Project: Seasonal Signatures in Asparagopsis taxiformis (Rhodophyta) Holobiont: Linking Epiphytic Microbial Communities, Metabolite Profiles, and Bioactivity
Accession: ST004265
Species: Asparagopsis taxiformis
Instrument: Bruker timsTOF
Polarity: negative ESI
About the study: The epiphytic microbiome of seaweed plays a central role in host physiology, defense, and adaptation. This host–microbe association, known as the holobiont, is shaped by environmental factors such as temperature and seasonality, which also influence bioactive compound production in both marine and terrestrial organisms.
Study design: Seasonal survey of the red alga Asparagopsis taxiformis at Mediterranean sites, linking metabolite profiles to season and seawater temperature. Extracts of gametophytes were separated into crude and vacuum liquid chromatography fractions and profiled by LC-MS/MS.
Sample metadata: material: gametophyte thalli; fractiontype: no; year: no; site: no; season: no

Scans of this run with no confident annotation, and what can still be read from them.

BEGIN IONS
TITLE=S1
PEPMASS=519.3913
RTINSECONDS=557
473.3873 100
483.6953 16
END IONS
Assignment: The ion is C28H55O8-. This scan alone may not settle the call.

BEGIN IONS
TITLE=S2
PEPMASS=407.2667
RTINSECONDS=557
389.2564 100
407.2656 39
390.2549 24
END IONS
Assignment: The ion is C20H39O8-. This scan alone may not settle the call.

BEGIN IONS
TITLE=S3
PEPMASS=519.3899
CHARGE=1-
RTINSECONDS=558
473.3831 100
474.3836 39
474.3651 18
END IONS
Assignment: The ion is C28H55O8-. This scan alone may not settle the call. (p = 0.95).
Peak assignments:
473.3831 = C27H53O6- (loss of CH2O2)

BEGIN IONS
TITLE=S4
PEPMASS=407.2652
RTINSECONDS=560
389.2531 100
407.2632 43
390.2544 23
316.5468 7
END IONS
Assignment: Tentative composition C20H39O8-. This scan alone may not settle the call. (p = 0.79).
Peak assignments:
407.2632 = precursor
389.2531 = C20H37O7- (loss of H2O)

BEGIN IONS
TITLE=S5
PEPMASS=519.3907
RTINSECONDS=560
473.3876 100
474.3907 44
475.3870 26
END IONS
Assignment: Tentative composition C28H55O8-. This scan alone may not settle the call.

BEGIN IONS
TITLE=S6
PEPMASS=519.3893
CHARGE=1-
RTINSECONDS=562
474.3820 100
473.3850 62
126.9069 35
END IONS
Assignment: Tentative composition C28H55O8-. Much of the strong signal is not assigned to this ion.

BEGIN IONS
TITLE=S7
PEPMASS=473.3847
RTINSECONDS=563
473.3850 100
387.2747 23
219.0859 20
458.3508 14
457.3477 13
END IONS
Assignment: Tentative composition C27H53O6-. Another ion of the same compound would help confirm this.

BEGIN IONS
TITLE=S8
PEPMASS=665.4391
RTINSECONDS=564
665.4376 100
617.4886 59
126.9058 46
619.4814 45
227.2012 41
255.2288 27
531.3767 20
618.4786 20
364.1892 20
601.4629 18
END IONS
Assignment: Tentative composition C34H66O10P-.

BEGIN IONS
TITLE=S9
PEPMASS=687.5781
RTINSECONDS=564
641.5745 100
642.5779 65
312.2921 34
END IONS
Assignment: Tentative composition C40H79O8-. This scan alone may not settle the call. (p = 0.86).
Peak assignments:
641.5745 = C39H77O6- (loss of CH2O2)

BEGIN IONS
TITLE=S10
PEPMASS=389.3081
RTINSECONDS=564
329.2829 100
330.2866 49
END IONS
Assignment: The ion is C25H41O3-. This scan alone may not settle the call.

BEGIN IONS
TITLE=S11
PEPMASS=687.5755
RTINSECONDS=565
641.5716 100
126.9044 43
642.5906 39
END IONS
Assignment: Tentative composition C40H79O8-. This scan alone may not settle the call. (p = 0.85).
Peak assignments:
641.5716 = C39H77O6- (loss of CH2O2)

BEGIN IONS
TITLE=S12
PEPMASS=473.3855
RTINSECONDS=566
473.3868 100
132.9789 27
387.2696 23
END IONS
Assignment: Tentative composition C27H53O6-. Another ion of the same compound would help confirm this.

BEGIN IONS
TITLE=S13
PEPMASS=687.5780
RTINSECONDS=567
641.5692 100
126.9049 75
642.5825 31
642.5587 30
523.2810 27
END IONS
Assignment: Tentative composition C40H79O8-. This scan alone may not settle the call. Much of the strong signal is not assigned to this ion.

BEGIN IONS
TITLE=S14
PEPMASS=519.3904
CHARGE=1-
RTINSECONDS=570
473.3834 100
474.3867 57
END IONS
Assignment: Tentative composition C28H55O8-. (p = 0.72).
Peak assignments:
473.3834 = C27H53O6- (loss of CH2O2)

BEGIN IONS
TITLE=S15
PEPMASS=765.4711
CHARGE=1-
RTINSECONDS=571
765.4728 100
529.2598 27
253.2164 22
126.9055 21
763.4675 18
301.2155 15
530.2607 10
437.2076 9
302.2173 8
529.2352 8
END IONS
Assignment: Tentative composition C42H70O10P-. This scan alone may not settle the call.

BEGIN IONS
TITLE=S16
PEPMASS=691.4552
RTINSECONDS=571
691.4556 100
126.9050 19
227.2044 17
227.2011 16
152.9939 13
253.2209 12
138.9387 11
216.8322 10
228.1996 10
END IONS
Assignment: The ion is C36H68O10P-. This scan alone may not settle the call.

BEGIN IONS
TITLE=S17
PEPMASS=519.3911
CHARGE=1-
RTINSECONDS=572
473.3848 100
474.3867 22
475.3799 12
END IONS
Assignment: Tentative composition C28H55O8-. (p = 0.72).
Peak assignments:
473.3848 = C27H53O6- (loss of CH2O2)

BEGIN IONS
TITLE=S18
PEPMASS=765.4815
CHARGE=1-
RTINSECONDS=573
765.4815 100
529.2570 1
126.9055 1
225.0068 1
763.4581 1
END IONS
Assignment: The ion is C39H73O12S-. This scan alone may not settle the call.

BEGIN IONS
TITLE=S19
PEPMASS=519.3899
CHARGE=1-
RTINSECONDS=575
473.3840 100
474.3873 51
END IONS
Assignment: Tentative composition C28H55O8-. (p = 0.72).
Peak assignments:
473.3840 = C27H53O6- (loss of CH2O2)

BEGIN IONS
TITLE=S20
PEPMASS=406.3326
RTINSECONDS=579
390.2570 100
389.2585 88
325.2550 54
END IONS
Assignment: Tentative composition C25H44NO3-. Much of the strong signal is not assigned to this ion.

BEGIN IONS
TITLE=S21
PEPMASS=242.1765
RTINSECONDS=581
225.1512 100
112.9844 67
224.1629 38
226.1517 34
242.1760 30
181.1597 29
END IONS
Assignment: The ion is C13H24NO3-. This scan alone may not settle the call.

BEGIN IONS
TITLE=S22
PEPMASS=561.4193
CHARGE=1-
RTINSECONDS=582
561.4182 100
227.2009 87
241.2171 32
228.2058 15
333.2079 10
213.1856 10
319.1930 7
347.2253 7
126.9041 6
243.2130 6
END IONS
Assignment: Tentative composition C31H61O6S-. (p = 0.61).
Peak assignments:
561.4182 = precursor
347.2253 = C18H35O4S-
241.2171 = C15H29O2-
227.2009 = C14H27O2-
213.1856 = C13H25O2-

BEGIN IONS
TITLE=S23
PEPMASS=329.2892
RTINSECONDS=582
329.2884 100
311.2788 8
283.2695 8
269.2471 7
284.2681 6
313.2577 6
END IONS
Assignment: Tentative composition C19H38NO3-. What was isolated is the M+1 isotope of that ion.

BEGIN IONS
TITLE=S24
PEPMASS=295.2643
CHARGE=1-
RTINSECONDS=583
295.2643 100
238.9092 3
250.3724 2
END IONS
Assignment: The ion is C19H35O2-. This scan alone may not settle the call.

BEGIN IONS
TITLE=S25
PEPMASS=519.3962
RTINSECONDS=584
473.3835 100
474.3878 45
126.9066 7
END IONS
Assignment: Tentative composition C34H51N2O2-. This scan alone may not settle the call.

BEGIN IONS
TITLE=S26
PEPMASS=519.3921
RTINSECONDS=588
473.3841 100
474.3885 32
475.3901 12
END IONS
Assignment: Tentative composition C28H55O8-. (p = 0.72).
Peak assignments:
473.3841 = C27H53O6- (loss of CH2O2)

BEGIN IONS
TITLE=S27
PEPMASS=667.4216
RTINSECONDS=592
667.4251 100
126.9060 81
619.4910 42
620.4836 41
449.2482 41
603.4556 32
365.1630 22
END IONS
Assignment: Tentative composition C40H59O8-. This scan alone may not settle the call. Much of the strong signal is not assigned to this ion.

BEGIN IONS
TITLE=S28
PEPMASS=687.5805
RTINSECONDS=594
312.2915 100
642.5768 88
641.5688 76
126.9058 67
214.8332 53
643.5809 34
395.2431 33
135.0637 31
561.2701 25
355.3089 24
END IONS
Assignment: Reads as inorganic or metal-containing ion. This scan alone may not settle the call. (p = 0.78)

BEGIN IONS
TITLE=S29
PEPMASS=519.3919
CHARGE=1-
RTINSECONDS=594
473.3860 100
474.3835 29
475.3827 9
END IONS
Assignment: Tentative composition C28H55O8-. (p = 0.72).
Peak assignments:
473.3860 = C27H53O6- (loss of CH2O2)

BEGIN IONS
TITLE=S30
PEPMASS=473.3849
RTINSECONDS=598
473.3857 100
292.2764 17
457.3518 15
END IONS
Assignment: Tentative composition C27H53O6-. Another ion of the same compound would help confirm this. (p = 0.69).
Peak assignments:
473.3857 = precursor
457.3518 = C26H49O6- (loss of CH4)

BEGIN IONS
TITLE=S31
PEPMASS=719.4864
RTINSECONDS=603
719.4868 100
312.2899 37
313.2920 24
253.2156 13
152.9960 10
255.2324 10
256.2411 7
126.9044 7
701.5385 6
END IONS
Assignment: Tentative composition C38H72O10P-.

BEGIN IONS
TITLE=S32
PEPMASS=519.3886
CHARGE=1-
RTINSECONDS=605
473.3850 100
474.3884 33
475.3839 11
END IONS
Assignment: Tentative composition C28H55O8-. (p = 0.72).
Peak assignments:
473.3850 = C27H53O6- (loss of CH2O2)

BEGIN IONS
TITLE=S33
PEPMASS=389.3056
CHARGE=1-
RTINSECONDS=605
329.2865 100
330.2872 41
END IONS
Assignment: The ion is C25H41O3-. (p = 0.98).
Peak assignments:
329.2865 = C23H37O- (loss of C2H4O2)
Candidates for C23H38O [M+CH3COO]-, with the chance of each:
0.18 3-heptadec-7-enylphenol, CCCCCCCCCC=CCCCCCCc1cccc(O)c1
0.82 not listed

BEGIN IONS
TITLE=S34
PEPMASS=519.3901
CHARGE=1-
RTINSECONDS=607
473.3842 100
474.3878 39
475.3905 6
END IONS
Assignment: Tentative composition C28H55O8-. (p = 0.72).
Peak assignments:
473.3842 = C27H53O6- (loss of CH2O2)
